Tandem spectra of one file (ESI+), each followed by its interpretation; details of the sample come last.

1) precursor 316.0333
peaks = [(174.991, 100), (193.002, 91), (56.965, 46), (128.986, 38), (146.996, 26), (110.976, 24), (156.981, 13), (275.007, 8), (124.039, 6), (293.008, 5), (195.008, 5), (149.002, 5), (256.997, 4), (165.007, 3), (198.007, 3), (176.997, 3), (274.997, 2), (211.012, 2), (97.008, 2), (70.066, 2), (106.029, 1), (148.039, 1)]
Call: Reads as calcium adduct ion (CaC10H14NO8+). (p = 0.78). It comes off at 5.6 min.

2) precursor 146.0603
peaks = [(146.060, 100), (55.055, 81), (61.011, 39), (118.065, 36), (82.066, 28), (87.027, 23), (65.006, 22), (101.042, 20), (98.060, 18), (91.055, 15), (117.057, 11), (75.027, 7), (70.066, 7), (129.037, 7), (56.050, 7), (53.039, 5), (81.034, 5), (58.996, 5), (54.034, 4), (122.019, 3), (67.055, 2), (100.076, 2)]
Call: Tentative composition C9H8NO+. It comes off at 5.6 min.

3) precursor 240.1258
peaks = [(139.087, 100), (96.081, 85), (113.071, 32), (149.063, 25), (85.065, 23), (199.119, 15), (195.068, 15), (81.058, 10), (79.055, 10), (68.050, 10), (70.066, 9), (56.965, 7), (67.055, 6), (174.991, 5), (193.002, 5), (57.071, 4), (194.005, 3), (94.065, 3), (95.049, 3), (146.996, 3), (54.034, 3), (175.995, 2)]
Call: Precursor loses C2H7N to 195.068, C3H9NO2 to 149.063. Small ions: 96.081 C6H10N+, 79.055 C6H7+, 70.066 C4H8N+, 68.050 C4H6N+, 67.055 C5H7+. No confident formula. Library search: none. It comes off at 5.6 min.

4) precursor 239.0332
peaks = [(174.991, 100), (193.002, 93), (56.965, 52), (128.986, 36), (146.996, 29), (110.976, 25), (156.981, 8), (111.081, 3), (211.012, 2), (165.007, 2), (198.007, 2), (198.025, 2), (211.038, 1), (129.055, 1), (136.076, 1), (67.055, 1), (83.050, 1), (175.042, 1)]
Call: Reads as calcium adduct ion (CaC8H11N2O4+). (p = 0.84). It comes off at 5.5 min.

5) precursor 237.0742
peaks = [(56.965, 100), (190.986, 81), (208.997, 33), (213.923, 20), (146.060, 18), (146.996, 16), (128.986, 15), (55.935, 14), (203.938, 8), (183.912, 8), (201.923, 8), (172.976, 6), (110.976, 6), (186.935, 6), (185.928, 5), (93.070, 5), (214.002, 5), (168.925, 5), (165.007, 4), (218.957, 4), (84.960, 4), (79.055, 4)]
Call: Tentative composition C8H14KN4O2+. Another ion of the same compound would help confirm this. Some main peaks are unassigned, so the spectrum may be mixed. It comes off at 5.6 min.

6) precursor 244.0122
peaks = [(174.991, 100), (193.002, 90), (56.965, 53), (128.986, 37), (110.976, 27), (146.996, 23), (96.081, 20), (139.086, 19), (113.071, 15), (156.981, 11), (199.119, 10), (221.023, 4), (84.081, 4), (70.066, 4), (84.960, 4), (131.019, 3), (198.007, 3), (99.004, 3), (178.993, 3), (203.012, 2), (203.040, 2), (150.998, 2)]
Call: Reads as calcium adduct ion (CaC7H10NO6+). (p = 0.53). It comes off at 5.6 min.

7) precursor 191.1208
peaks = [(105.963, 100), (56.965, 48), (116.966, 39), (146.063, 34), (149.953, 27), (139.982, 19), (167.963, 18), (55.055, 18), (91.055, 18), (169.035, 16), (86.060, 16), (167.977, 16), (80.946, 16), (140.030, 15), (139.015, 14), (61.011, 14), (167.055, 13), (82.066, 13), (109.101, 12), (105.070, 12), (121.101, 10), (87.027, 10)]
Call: Precursor loses C2H7N to 146.063. Small ions: 86.060 C4H8NO+, 55.055 C4H7+. No confident formula. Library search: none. It comes off at 5.6 min.

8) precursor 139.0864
peaks = [(96.081, 100, "C6H10N+ loss of HNCO"), (81.058, 26), (79.055, 26, "C6H7+ loss of CH4N2O"), (68.050, 22, "C4H6N+ loss of C3H5NO"), (56.965, 18), (139.086, 15, "C7H11N2O+ (precursor)"), (54.034, 9, "C3H4N+ loss of C4H7NO"), (80.050, 7, "C5H6N+ loss of C2H5NO"), (95.049, 6, "C6H7O+ loss of CH4N2"), (94.066, 6, "C6H8N+ loss of CH3NO"), (69.070, 4, "C5H9+ loss of C2H2N2O"), (77.039, 3), (53.039, 3), (105.045, 2), (121.040, 2), (97.065, 2), (113.964, 2), (72.938, 1), (56.050, 1), (83.050, 1), (67.042, 1), (97.076, 1)]
Call: Likely formula C7H10N2O ([M+H]+, ion C7H11N2O+). (p = 0.76). It comes off at 5.6 min.

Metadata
Sample origin: Arabidopsis thaliana
Acquired on: Q Exactive
Sample: genotype: sulfotransferase 2a mutant; extract: methanol-water (1:1); setting: far-red enriched light; time: 1 h after wounding; treatment: wounding; material: leaves; method: C18 reverse phase, positive ESI, Q Exactive
Data set: Athaliana WT mutant 0-6h positive mode
